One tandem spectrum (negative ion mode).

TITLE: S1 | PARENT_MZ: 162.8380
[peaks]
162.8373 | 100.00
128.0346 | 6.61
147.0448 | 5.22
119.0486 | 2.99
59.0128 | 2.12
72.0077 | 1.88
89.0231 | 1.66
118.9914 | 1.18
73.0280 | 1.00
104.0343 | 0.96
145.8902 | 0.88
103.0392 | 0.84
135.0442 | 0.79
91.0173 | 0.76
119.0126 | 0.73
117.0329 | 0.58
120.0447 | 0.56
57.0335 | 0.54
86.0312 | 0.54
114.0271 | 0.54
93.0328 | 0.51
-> No confident formula. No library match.

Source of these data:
Study organism: Rattus norvegicus
Mass spectrometer: Thermo Q Exactive HF-X Orbitrap
Method: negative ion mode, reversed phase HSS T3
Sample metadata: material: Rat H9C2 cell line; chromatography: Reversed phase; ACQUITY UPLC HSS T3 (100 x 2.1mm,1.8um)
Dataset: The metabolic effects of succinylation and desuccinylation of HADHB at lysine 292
